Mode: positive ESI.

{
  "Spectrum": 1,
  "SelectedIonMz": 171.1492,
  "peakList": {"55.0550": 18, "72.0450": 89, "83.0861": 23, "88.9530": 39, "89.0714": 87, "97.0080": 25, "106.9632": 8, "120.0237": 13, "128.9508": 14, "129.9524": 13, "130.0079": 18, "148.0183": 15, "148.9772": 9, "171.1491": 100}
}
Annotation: Tentatively 3-Cyclohexyl-1,1-dimethylurea, CN(C)C(=O)NC1CCCCC1 (C9H18N2O, [M+H]+). RT = 5.1 min.
Candidates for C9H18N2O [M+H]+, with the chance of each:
- 3-Cyclohexyl-1,1-dimethylurea, CN(C)C(=O)NC1CCCCC1 (0.54)
- none of these (0.46)
Peaks:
- 171.1491: C9H19N2O+ precursor
- 89.0714: C3H9N2O+ (loss of C6H10)
- 83.0861: C6H11+ (loss of C3H8N2O)
- 72.0450: C3H6NO+ (loss of C6H13N)
- 55.0550: C4H7+ (loss of C5H12N2O)

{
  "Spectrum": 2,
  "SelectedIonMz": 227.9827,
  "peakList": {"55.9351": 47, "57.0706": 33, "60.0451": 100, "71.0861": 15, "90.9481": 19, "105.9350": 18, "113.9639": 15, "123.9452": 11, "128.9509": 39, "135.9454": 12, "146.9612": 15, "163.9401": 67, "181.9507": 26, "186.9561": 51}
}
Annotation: Likely inorganic or metal-containing ion. RT = 5.1 min

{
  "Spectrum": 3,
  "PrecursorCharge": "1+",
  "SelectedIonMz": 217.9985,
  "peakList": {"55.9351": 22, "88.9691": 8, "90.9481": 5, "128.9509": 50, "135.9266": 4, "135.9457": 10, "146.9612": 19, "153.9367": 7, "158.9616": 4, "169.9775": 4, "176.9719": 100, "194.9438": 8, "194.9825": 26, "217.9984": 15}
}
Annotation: Likely inorganic or metal-containing ion. RT = 5.2 min

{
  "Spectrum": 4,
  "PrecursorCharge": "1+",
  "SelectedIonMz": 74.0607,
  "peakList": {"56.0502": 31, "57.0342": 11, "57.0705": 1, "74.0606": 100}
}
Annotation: Tentative composition C3H8NO+. RT = 5.0 min.
Candidates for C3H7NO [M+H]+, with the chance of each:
- 2-aminoprop-2-en-1-ol, C=C(N)CO (0.15)
- N-Methylacetamide, CNC(C)=O (0.11)
- Propanamide, CCC(N)=O (0.09)
- 3-aminoprop-2-en-1-ol, NC=CCO (0.08)
- Aminoacetone, CC(=O)CN (0.07)
- none of these (0.50)
Peaks:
- 74.0606: C3H8NO+ precursor
- 57.0342: C3H5O+ (loss of NH3)
- 56.0502: C3H6N+ (loss of H2O)

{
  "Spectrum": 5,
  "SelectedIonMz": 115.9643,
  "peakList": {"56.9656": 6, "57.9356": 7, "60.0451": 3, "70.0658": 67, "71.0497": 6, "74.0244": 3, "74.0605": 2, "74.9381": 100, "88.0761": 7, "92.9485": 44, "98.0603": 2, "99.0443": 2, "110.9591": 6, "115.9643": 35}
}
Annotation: Reads as nickel adduct ion (NiC2H4NO+). RT = 4.9 min

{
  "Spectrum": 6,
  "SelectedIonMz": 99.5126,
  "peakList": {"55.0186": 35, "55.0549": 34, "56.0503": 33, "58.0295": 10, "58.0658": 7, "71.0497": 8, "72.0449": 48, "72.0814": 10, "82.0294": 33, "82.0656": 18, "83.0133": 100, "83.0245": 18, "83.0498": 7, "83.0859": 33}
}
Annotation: Unassigned. RT = 5.1 min

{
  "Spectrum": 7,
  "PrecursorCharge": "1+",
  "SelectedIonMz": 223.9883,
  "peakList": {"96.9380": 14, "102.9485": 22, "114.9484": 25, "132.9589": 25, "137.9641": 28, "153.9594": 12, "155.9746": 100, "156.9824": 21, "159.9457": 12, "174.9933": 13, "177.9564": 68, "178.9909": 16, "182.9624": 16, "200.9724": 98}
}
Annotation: Likely inorganic or metal-containing ion. RT = 5.0 min

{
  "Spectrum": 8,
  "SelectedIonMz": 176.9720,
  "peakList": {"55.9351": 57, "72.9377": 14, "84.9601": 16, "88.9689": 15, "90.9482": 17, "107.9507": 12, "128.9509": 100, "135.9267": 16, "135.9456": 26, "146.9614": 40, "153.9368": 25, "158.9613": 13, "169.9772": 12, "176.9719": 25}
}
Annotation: Likely inorganic or metal-containing ion. RT = 5.2 min

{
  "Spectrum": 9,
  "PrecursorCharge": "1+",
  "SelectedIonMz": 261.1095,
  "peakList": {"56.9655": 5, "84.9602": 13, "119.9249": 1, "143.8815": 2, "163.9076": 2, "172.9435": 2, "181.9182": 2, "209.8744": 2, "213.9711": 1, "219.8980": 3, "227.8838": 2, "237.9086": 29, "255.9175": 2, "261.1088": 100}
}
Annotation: Likely inorganic or metal-containing ion. RT = 4.9 min

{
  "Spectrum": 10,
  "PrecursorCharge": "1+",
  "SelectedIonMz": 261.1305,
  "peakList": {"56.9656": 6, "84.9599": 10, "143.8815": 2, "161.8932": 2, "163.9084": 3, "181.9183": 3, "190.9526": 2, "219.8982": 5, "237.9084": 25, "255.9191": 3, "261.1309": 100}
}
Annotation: Composition C10H22NaO6+; not identified further. Another ion of the same compound would help confirm this. RT = 5.0 min

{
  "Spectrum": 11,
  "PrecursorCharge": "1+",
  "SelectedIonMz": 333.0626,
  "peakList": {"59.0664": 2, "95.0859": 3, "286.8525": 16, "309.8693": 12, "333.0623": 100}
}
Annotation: Likely inorganic or metal-containing ion. RT = 5.0 min

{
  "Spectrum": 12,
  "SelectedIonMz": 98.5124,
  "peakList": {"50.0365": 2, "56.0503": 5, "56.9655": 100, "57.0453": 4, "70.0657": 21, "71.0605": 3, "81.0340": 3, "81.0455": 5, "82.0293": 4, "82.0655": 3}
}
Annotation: No confident match or formula. RT = 5.1 min

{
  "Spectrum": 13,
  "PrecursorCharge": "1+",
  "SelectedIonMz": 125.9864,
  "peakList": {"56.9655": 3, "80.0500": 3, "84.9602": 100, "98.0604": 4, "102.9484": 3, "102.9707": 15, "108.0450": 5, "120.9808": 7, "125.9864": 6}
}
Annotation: Reads as calcium adduct ion (CaC3H4NO2+). RT = 5.1 min

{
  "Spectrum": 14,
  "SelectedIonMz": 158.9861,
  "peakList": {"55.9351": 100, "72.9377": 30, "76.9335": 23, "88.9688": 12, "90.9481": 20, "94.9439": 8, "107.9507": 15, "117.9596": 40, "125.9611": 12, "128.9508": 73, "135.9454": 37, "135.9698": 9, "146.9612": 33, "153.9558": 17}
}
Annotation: Likely inorganic or metal-containing ion. RT = 5.0 min

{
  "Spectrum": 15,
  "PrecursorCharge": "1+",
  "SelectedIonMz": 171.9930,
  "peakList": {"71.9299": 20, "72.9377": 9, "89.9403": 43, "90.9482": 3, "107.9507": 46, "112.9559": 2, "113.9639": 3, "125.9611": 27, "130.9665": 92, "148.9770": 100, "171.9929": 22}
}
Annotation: Likely inorganic or metal-containing ion. RT = 4.9 min

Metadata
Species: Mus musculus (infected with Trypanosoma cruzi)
Acquired on: Q Exactive
Extract: methanol (100%)
Treatment: vehicle
Method: polar C18, positive mode, Q Exactive
Health: acute Chagas disease
Material: blood plasma
Latitude and longitude as deposited: 35.19 N, 97.44 W
Dataset: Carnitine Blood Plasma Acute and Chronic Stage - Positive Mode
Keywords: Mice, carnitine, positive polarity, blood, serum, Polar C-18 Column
